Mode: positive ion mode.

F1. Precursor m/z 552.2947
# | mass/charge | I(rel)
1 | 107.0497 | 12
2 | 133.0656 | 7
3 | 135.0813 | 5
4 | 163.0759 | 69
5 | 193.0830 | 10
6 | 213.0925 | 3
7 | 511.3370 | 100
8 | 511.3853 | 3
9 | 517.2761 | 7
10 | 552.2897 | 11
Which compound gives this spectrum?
Best ion formula, uncertain: C32H42NO7+. This scan alone may not settle the call. Observed at 6.3 min.

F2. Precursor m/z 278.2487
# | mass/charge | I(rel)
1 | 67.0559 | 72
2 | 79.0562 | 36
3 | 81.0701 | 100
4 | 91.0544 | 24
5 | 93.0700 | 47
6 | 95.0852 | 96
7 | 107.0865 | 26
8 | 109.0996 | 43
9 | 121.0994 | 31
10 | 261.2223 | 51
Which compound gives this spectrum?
Tentatively the lipid FA 18:3 amide (C18H31NO, [M+H]+). Estimated probability 0.66. Observed at 6.3 min.
Peaks: 81.0701: C6H9+ | 91.0544: C7H7+ | 93.0700: C7H9+ | 95.0852: C7H11+ | 107.0865: C8H11+ | 261.2223: C18H29O+ (NH3 lost)

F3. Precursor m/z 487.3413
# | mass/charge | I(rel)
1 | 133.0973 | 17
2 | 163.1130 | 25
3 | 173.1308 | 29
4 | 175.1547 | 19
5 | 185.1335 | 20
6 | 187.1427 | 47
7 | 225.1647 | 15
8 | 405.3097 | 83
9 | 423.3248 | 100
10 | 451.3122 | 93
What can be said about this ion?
Ion C30H47O5+, likely [M+H]+ of C30H46O5; structure open. Some main peaks are unassigned, so the spectrum may be mixed. Observed at 6.3 min.

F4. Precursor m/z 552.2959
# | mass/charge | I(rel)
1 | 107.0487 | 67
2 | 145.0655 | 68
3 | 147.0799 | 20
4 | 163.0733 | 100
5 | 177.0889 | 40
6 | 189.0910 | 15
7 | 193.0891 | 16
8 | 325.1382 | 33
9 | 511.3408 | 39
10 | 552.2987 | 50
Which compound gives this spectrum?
Best ion formula, uncertain: C32H42NO7+. This scan alone may not settle the call. Observed at 6.4 min.

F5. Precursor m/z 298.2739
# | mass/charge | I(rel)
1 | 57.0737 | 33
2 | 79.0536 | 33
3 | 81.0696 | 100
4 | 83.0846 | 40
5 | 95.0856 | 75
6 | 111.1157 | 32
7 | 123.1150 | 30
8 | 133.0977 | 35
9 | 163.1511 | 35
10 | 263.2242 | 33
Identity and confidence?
Ion formula C18H36NO2+; adduct and structure open. This scan alone may not settle the call. Observed at 6.4 min.

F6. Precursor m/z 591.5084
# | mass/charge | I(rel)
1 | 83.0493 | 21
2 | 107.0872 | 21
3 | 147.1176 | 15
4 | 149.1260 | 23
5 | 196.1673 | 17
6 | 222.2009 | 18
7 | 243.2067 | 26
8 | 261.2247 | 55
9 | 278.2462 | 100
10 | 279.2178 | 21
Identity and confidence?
Best ion formula, uncertain: C36H67N2O4+. Estimated probability 0.79. Observed at 6.4 min.
Peaks: 83.0493: C5H7O+ | 147.1176: C11H15+ | 243.2067: C13H27N2O2+ | 278.2462: C18H32NO+ | 279.2178: C17H29NO2+•

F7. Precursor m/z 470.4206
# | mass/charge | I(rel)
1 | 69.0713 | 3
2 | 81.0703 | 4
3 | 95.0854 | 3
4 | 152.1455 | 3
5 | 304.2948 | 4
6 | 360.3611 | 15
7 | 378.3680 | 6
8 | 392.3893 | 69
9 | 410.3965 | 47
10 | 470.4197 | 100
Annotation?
Best ion formula, uncertain: C28H56NO4+. This scan alone may not settle the call. Estimated probability 0.87. Observed at 6.4 min.
Peaks: 81.0703: C6H9+ | 360.3611: C25H46N+ | 392.3893: C26H50NO+ (C2H6O3 lost) | 470.4197: precursor

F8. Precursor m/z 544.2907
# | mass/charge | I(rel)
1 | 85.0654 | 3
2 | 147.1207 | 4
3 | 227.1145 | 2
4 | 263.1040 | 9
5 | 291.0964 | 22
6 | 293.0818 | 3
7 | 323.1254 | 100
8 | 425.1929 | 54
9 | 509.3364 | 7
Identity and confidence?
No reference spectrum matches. Tentative formulas, best first: C23H47NO11P+ 0.08. Observed at 6.4 min.

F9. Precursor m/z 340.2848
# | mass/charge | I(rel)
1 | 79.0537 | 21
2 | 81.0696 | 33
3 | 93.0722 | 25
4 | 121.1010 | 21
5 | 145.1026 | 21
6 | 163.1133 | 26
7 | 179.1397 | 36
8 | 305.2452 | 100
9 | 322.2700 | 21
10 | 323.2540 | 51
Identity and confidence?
Best ion formula, uncertain: C20H38NO3+. This scan alone may not settle the call. Observed at 6.4 min.

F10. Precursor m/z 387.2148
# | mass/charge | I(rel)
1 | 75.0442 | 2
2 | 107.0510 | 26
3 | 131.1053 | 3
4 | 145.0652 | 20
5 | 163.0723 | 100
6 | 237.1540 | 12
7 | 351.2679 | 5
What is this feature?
Best ion formula, uncertain: C23H31O5+. Another ion of the same compound would help confirm this. Some main peaks are unassigned, so the spectrum may be mixed. Observed at 6.4 min.

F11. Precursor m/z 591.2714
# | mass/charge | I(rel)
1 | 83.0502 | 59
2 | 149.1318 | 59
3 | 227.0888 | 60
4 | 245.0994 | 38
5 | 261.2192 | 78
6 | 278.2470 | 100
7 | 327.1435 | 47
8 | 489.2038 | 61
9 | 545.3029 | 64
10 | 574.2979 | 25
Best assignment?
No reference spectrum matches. Formula: undetermined. By mass alone: 83.0502 C5H7O+. Observed at 6.4 min.

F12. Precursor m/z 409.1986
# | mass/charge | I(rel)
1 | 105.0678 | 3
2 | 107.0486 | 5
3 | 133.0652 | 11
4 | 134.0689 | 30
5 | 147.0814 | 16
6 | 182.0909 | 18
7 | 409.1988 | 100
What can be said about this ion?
Ion formula C23H30NaO5+; adduct and structure open. Another ion of the same compound would help confirm this. Estimated probability 0.96. Observed at 6.5 min.
Peaks: 107.0486: C7H7O+ | 133.0652: C9H9O+ | 147.0814: C10H11O+ | 409.1988: precursor

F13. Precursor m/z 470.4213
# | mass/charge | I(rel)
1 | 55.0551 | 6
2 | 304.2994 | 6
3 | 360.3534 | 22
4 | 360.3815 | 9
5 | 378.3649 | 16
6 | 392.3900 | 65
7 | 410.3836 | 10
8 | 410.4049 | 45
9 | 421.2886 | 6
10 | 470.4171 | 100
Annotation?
Best ion formula, uncertain: C28H56NO4+. Observed at 6.5 min.

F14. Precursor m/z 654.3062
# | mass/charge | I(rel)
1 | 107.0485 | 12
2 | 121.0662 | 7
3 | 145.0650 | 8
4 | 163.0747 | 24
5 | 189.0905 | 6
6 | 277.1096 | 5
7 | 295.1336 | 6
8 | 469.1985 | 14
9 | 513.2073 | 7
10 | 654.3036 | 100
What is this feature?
Best ion formula, uncertain: C39H44NO8+. This scan alone may not settle the call. Estimated probability 0.76. Observed at 6.5 min.
Peaks: 107.0485: C7H7O+ | 145.0650: C10H9O+ | 163.0747: C10H11O2+ | 189.0905: C12H13O2+ | 277.1096: C18H15NO2+• | 295.1336: C19H19O3+ | 469.1985: C30H29O5+ | 654.3036: precursor

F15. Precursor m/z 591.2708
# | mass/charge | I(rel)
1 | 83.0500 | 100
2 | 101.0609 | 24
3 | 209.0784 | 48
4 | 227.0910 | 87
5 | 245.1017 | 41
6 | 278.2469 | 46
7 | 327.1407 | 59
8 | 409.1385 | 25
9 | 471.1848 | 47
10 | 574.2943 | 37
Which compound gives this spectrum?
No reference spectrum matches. Formula: undetermined. By mass alone: 101.0609 C5H9O2+, 83.0500 C5H7O+. Observed at 6.5 min.

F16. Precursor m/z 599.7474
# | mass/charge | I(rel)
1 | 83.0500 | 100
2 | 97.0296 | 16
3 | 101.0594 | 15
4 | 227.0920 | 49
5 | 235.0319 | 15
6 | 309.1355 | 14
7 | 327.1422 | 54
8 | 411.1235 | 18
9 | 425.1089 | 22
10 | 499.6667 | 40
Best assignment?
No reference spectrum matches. Formula: undetermined. By mass alone: 83.0500 C5H7O+. Observed at 6.5 min.

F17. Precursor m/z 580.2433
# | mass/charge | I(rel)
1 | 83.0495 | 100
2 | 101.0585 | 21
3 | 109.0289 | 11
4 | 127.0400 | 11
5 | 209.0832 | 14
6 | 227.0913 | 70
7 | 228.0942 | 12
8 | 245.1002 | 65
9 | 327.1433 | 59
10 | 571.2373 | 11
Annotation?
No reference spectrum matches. Formula: undetermined. By mass alone: 127.0400 C6H7O3+, 109.0289 C6H5O2+. Observed at 6.5 min.

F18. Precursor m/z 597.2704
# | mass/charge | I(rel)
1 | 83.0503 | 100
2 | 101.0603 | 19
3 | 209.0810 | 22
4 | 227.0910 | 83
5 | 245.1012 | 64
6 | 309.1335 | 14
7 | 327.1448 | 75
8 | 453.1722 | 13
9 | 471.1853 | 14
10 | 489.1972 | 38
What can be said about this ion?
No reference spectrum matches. Formula: undetermined. By mass alone: 101.0603 C5H9O2+, 83.0503 C5H7O+. Observed at 6.5 min.

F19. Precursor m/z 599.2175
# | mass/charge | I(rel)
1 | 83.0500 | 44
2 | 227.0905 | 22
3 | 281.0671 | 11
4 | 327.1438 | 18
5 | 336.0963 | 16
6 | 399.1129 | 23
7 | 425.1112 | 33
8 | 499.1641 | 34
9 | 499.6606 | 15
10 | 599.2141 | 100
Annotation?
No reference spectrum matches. Formula: undetermined. By mass alone: 83.0500 C5H7O+. Observed at 6.5 min.

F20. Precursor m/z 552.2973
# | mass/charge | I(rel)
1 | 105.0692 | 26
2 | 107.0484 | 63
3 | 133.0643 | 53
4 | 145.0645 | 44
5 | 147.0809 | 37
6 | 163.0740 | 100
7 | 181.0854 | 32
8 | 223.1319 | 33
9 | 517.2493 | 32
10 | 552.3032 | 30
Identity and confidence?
Best ion formula, uncertain: C32H42NO7+. Estimated probability 0.80. Observed at 6.5 min.
Peaks: 105.0692: C8H9+ | 107.0484: C7H7O+ | 133.0643: C9H9O+ | 145.0645: C10H9O+ | 147.0809: C10H11O+ | 181.0854: C10H13O3+ | 223.1319: C13H19O3+

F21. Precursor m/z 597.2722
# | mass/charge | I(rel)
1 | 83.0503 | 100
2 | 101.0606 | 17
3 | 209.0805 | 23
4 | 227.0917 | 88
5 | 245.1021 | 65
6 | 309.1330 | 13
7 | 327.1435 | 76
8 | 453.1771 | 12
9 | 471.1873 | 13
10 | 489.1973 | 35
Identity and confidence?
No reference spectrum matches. Formula: undetermined. By mass alone: 101.0606 C5H9O2+, 83.0503 C5H7O+. Observed at 6.5 min.

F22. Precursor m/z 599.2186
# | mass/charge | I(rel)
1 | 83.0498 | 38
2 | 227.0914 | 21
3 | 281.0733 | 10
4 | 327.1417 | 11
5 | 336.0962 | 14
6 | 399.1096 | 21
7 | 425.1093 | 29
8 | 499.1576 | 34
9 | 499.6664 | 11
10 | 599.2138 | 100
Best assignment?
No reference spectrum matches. Formula: undetermined. By mass alone: 83.0498 C5H7O+. Observed at 6.5 min.

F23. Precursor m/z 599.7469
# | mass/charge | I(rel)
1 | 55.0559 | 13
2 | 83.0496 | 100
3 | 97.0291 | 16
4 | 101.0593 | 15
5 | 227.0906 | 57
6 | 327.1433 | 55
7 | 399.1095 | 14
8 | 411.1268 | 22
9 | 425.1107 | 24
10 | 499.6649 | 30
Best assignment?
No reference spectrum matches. Formula: undetermined. By mass alone: 97.0291 C5H5O2+, 83.0496 C5H7O+. Observed at 6.5 min.

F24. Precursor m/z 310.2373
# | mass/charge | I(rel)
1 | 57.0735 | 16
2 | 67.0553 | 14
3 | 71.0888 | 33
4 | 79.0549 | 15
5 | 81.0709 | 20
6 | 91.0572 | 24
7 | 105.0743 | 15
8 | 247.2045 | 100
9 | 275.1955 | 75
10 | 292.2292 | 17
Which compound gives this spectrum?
Ion formula C18H32NO3+; adduct and structure open. This scan alone may not settle the call. Estimated probability 0.97. Observed at 6.6 min.
Peaks: 67.0553: C5H7+ | 79.0549: C6H7+ | 81.0709: C6H9+ | 247.2045: C17H27O+ (CH5NO2 lost) | 292.2292: C18H30NO2+ (H2O lost)

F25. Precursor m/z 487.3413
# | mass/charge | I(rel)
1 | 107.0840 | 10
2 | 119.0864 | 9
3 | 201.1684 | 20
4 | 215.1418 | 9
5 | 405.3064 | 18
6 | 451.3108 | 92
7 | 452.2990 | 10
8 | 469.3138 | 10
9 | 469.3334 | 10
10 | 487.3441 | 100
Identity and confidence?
Ion formula C30H47O5+; adduct and structure open. This scan alone may not settle the call. Some main peaks are unassigned, so the spectrum may be mixed. Observed at 6.6 min.

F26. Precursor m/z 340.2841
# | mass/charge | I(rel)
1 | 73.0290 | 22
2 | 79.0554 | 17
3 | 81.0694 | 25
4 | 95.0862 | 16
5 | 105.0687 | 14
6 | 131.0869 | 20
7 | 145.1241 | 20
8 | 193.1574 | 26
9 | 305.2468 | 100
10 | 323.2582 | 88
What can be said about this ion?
Ion C20H38NO3+, likely [M+NH4]+ of C20H34O3; structure open. This scan alone may not settle the call. Estimated probability 0.90. Observed at 6.6 min.
Ranked candidates for C20H34O3 [M+NH4]+: 0.09 9-(5-heptylfuran-2-yl)nonanoic acid, CCCCCCCc1ccc(CCCCCCCCC(=O)O)o1 | 0.06 9-(5-hexyl-3-methylfuran-2-yl)nonanoic acid, CCCCCCc1cc(C)c(CCCCCCCCC(=O)O)o1 | 0.85 none of these
Peaks: 73.0290: C3H5O2+ | 81.0694: C6H9+ | 95.0862: C7H11+ | 305.2468: C20H33O2+ (H2O + NH3 lost) | 323.2582: C20H35O3+ (NH3 lost)

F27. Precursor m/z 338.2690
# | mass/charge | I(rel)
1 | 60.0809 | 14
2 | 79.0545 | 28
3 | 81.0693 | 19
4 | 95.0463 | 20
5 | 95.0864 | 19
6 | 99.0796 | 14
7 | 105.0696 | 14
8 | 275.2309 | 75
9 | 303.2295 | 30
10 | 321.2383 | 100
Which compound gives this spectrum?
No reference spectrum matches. Formula: undetermined. By mass alone: 105.0696 C8H9+, 95.0864 C7H11+, 81.0693 C6H9+, 79.0545 C6H7+, 60.0809 C3H10N+. Observed at 6.6 min.

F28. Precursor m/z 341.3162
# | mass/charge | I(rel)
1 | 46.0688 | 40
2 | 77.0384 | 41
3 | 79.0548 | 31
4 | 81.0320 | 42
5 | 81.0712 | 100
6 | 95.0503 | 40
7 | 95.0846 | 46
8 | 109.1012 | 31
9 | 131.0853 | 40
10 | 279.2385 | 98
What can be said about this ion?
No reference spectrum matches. Formula: undetermined. By mass alone: 131.0853 C10H11+, 109.1012 C8H13+, 95.0503 C6H7O+, 79.0548 C6H7+, 77.0384 C6H5+. Observed at 6.6 min.

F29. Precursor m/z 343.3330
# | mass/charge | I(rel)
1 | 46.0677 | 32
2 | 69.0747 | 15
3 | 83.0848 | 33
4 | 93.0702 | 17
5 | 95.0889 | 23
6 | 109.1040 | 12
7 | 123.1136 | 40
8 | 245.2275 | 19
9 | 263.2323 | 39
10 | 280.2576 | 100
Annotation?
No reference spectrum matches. Formula: undetermined. By mass alone: 93.0702 C7H9+, 83.0848 C6H11+. Observed at 6.7 min.

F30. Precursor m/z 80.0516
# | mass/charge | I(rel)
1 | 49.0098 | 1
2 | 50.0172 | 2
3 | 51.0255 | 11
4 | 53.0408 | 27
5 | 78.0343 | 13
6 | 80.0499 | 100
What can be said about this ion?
Ion formula C5H6N+; adduct and structure open. Observed at 6.7 min.

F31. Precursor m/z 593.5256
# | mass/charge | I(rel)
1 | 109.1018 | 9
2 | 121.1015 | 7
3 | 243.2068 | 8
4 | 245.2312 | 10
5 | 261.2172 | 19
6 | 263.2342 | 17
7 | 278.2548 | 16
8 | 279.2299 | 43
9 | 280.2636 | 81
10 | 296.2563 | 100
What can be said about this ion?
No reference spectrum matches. Formula: undetermined. By mass alone: 121.1015 C9H13+, 109.1018 C8H13+. Observed at 6.7 min.

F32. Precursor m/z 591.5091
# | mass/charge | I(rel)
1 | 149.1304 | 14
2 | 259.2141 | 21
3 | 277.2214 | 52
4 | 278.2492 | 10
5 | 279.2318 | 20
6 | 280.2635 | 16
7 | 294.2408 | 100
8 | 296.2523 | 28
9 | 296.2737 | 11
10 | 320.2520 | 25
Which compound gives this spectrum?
Best ion formula, uncertain: C36H67N2O4+. Another ion of the same compound would help confirm this. Observed at 6.7 min.

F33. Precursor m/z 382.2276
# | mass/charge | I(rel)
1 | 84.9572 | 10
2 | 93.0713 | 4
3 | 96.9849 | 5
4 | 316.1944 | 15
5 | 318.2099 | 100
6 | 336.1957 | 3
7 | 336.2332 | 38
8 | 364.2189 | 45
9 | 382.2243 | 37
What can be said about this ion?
Best ion formula, uncertain: C17H36NO6S+. Estimated probability 0.68. Observed at 6.7 min.
Peaks: 316.1944: C16H30NO3S+ (CH6O3 lost) | 318.2099: C16H32NO3S+ (CH2O2 + H2O lost) | 382.2243: precursor

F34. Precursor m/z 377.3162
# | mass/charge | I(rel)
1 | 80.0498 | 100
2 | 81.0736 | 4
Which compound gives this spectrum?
Best ion formula, uncertain: C23H41N2O2+. Estimated probability 0.83. Observed at 6.7 min.
Peaks: 80.0498: C5H6N+

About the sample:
Source given for the study: unidentified soil organisms
MS platform: TripleTOF 5600
Method: positive mode, TripleTOF 5600
Material: soil
Study: Nitrogen deposition soil samples
